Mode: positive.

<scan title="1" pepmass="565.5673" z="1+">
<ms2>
<ion mz="95.0855" int="2"/>
<ion mz="281.2950" int="33" label="C18H37N2+"/>
<ion mz="282.2789" int="100" label="C18H36NO+"/>
<ion mz="299.3055" int="19" label="C18H39N2O+"/>
<ion mz="309.3254" int="32"/>
<ion mz="310.2742" int="3"/>
<ion mz="310.3101" int="98" label="C20H40NO+"/>
<ion mz="327.3376" int="22" label="C20H43N2O+"/>
<ion mz="503.2477" int="3"/>
<ion mz="565.5666" int="17" label="C36H73N2O2+ (precursor)"/>
</ms2>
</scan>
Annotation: Likely N-[2-(hexadecanoylamino)ethyl]octadecanamide, CCCCCCCCCCCCCCCCCC(=O)NCCNC(=O)CCCCCCCCCCCCCCC or a close isomer (C36H72N2O2, [M+H]+). Class: Fatty Acyls. (p = 0.73). tR 11.6 min.
Possible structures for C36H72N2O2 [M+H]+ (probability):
N-[2-(hexadecanoylamino)ethyl]octadecanamide, CCCCCCCCCCCCCCCCCC(=O)NCCNC(=O)CCCCCCCCCCCCCCC: 73%
something else: 27%

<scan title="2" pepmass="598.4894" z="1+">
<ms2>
<ion mz="81.0700" int="5" label="C6H9+"/>
<ion mz="83.0858" int="6" label="C6H11+"/>
<ion mz="85.1014" int="18" label="C6H13+"/>
<ion mz="89.0599" int="100"/>
<ion mz="95.0858" int="7" label="C7H11+"/>
<ion mz="97.1014" int="4"/>
<ion mz="109.1013" int="7" label="C8H13+"/>
<ion mz="111.1167" int="5" label="C8H15+"/>
<ion mz="133.0862" int="51"/>
<ion mz="177.1125" int="16"/>
<ion mz="343.3214" int="6"/>
<ion mz="371.2270" int="5" label="C16H35O9+"/>
<ion mz="488.5456" int="4"/>
<ion mz="581.4631" int="8" label="C31H65O9+"/>
</ms2>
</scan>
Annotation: Tentatively CCCCCCCCCCCCCCCOCCOCCOCCOCCOCCOCCOCCOCCO or a related isomer (C31H64O9, [M+NH4]+). (p = 0.66). tR 11.6 min.
Possible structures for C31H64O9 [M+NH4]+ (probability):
CCCCCCCCCCCCCCCOCCOCCOCCOCCOCCOCCOCCOCCO: 66%
something else: 34%

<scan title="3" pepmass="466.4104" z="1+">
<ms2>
<ion mz="83.0857" int="6" label="C6H11+"/>
<ion mz="85.1014" int="19" label="C6H13+"/>
<ion mz="89.0599" int="100"/>
<ion mz="97.1015" int="6" label="C7H13+"/>
<ion mz="111.1169" int="4"/>
<ion mz="133.0861" int="56"/>
<ion mz="149.0236" int="3"/>
<ion mz="151.0969" int="4" label="C6H15O4+"/>
<ion mz="177.1124" int="13"/>
<ion mz="195.1231" int="4" label="C8H19O5+"/>
<ion mz="239.1489" int="29" label="C10H23O6+"/>
<ion mz="299.2935" int="4"/>
<ion mz="447.3464" int="5"/>
<ion mz="449.3844" int="32" label="C25H53O6+"/>
</ms2>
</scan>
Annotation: Tentatively CCCCCCCCCCCCCCCOCCOCCOCCOCCOCCO or a related isomer (C25H52O6, [M+NH4]+). Class: Organooxygen compounds. (p = 0.53). tR 11.6 min.
Possible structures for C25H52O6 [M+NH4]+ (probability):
CCCCCCCCCCCCCCCOCCOCCOCCOCCOCCO: 53%
something else: 47%

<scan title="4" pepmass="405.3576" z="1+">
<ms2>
<ion mz="81.0702" int="10" label="C6H9+"/>
<ion mz="83.0854" int="8" label="C6H11+"/>
<ion mz="85.1014" int="11" label="C6H13+"/>
<ion mz="89.0599" int="100"/>
<ion mz="91.0545" int="41" label="C7H7+"/>
<ion mz="105.0697" int="7" label="C8H9+"/>
<ion mz="109.1011" int="8" label="C8H13+"/>
<ion mz="121.1010" int="8" label="C9H13+"/>
<ion mz="123.1163" int="9" label="C9H15+"/>
<ion mz="133.0858" int="45"/>
<ion mz="133.1015" int="7" label="C10H13+"/>
<ion mz="167.0858" int="94"/>
<ion mz="177.1107" int="7"/>
<ion mz="195.1222" int="21" label="C8H19O5+"/>
</ms2>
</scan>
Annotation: Ion formula probably C23H49O5+. Class: Organooxygen compounds. (p = 0.71). tR 11.6 min.
Possible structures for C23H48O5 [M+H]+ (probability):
2-[2-[2-(2-pentadecoxyethoxy)ethoxy]ethoxy]ethanol, CCCCCCCCCCCCCCCOCCOCCOCCOCCO: 35%
CC(C)CCCC(C)CCCC(C)CCOCCOCCOCCOCCO: 4%
something else: 61%

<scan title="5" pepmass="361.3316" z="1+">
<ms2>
<ion mz="85.1012" int="27" label="C6H13+"/>
<ion mz="89.0599" int="100"/>
<ion mz="95.0858" int="6" label="C7H11+"/>
<ion mz="97.1013" int="6" label="C7H13+"/>
<ion mz="133.0863" int="23"/>
<ion mz="151.0965" int="41" label="C6H15O4+"/>
<ion mz="157.1014" int="6"/>
<ion mz="207.1176" int="6"/>
<ion mz="221.1327" int="7"/>
<ion mz="239.1436" int="18"/>
<ion mz="249.1275" int="8"/>
<ion mz="263.1435" int="7"/>
<ion mz="281.1524" int="6"/>
<ion mz="346.0566" int="22"/>
</ms2>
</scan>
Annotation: Likely 2-[2-(2-pentadecoxyethoxy)ethoxy]ethanol, CCCCCCCCCCCCCCCOCCOCCOCCO or a close isomer (C21H44O4, [M+H]+). Class: Organooxygen compounds. (p = 0.71). tR 11.6 min.
Possible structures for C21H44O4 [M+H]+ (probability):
2-[2-(2-pentadecoxyethoxy)ethoxy]ethanol, CCCCCCCCCCCCCCCOCCOCCOCCO: 71%
something else: 29%

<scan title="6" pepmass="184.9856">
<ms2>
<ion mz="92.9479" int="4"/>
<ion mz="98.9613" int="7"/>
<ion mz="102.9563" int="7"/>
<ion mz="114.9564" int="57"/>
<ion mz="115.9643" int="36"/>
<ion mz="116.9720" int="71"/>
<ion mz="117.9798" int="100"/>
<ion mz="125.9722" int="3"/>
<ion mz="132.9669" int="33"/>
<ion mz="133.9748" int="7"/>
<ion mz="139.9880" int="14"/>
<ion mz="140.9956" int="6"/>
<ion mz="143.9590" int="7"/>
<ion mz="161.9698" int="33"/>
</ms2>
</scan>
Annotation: Likely inorganic or metal-containing ion. (p = 0.80). tR 11.6 min.

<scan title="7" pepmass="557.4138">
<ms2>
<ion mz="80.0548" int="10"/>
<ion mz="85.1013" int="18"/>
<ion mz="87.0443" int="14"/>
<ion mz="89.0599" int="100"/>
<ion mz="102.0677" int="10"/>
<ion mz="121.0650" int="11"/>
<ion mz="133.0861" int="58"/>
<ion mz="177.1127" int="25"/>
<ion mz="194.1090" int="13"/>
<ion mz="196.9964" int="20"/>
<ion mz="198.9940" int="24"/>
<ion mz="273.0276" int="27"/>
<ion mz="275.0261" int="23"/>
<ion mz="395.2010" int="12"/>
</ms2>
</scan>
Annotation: Small ions: 133.0861 C6H13O3+, 121.0650 C8H9O+, 89.0599 C4H9O2+, 87.0443 C4H7O2+, 85.1013 C6H13+. Possible markers: 133.0861 (polyethylene glycol unit), 89.0599 (polyethylene glycol unit). tR 11.7 min.

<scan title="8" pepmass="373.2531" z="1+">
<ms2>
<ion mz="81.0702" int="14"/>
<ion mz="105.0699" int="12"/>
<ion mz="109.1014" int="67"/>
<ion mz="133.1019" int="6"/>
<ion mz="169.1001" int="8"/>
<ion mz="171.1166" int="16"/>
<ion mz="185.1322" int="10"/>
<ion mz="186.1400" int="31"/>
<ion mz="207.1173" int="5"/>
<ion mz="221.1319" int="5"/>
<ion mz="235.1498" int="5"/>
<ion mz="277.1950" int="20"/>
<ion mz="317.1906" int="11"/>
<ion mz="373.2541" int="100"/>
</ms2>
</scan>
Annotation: Tentative formulas, best first: C27H33O+ 0.88. Assuming C27H33O+: main product ions: 317.1906 C23H25O+, 277.1950 C21H25+, 221.1319 C17H17+, 207.1173 C16H15+, 185.1322 C14H17+, 171.1166 C13H15+, 133.1019 C10H13+, 109.1014 C8H13+, 105.0699 C8H9+, 81.0702 C6H9+. Losses from the precursor: C4H8 to 317.1906. tR 11.7 min.

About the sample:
Source given for the study: environmental samples
Acquired on: Q-Exactive
Preparation in this study: Dissolved organic matter extracts analysed by untargeted LC-MS/MS on a Q-Exactive instrument.
Sample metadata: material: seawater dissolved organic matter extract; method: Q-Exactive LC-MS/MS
Data set: DOM Scripps Pier - 02162016
Accession: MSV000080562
